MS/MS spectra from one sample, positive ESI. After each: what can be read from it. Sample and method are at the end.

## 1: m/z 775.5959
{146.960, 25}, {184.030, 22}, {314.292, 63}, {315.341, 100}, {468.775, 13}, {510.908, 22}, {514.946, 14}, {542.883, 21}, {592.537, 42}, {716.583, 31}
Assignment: Best ion formula, uncertain: C42H84N2O8P+. Elutes at 2824 s.

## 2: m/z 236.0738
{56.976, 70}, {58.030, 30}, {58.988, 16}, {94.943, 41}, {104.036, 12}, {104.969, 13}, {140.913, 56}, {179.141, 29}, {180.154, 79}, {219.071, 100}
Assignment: Best ion formula, uncertain: C12H14NO2S+. Elutes at 2824 s.

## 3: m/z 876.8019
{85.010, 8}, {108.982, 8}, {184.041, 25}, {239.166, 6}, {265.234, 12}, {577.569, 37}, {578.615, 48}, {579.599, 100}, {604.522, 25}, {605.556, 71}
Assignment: Best ion formula, uncertain: C55H106NO6+. Elutes at 2823 s.

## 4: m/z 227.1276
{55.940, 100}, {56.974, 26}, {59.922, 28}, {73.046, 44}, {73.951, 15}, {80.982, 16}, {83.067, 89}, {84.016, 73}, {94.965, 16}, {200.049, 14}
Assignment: Composition C12H19O4+; not identified further. A better scan would help confirm this. Some main peaks are unassigned, so the spectrum may be mixed. Elutes at 2823 s.

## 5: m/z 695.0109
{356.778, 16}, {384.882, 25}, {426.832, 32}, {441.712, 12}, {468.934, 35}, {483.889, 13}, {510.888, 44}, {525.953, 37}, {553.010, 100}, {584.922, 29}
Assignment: Likely inorganic or metal-containing ion. Elutes at 2823 s.

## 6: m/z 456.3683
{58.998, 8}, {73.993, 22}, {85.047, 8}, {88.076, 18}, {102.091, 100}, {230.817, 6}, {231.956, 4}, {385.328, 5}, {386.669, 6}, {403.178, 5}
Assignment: Best ion formula, uncertain: C26H50NO5+. Elutes at 2823 s.
Fragment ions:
- 102.091 = C5H12NO+
- 88.076 = C4H10NO+

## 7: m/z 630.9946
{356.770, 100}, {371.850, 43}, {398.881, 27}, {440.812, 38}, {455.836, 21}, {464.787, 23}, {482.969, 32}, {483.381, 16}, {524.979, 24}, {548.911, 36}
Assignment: Likely inorganic or metal-containing ion. Elutes at 2823 s.

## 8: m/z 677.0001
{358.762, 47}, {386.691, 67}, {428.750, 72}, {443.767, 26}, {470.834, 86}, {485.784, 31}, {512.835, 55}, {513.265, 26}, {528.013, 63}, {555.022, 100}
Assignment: Likely inorganic or metal-containing ion. Elutes at 2823 s.

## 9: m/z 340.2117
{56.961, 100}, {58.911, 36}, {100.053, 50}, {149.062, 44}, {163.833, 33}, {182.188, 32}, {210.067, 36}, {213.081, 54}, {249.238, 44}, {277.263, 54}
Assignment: Best ion formula, uncertain: C18H30NO5+. Elutes at 2823 s.

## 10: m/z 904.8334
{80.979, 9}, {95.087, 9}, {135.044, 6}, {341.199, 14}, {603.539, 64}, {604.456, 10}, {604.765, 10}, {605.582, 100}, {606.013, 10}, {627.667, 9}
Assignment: Composition C57H110NO6+; not identified further. Elutes at 2823 s.

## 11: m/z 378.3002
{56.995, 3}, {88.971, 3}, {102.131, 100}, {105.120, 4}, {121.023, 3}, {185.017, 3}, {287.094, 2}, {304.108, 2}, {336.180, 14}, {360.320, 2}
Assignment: Best ion formula, uncertain: C23H40NO3+. Some main peaks are unassigned, so the spectrum may be mixed. Elutes at 2824 s.

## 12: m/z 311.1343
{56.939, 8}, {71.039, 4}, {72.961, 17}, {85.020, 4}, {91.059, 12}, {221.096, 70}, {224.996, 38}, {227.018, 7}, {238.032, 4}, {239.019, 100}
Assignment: Likely siloxane background ion. A better scan would help confirm this. Elutes at 2824 s.

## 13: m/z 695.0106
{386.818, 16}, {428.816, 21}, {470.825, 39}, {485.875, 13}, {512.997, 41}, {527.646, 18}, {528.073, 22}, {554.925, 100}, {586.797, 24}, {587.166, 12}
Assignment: Likely inorganic or metal-containing ion. Elutes at 2824 s.

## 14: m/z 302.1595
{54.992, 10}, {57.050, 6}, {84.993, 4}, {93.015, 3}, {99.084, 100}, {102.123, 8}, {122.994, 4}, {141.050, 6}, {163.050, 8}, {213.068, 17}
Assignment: Composition C14H24NO6+; not identified further. A better scan would help confirm this. Some main peaks are unassigned, so the spectrum may be mixed. Elutes at 2824 s.

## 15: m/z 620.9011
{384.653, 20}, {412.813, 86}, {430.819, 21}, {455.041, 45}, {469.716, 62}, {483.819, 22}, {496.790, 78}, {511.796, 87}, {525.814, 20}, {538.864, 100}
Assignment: Likely inorganic or metal-containing ion. Elutes at 2823 s.

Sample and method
Species: Homo sapiens
MS platform: Orbitrap Eclipse
Method: MS/MS in quadrupole linear ion trap
Material: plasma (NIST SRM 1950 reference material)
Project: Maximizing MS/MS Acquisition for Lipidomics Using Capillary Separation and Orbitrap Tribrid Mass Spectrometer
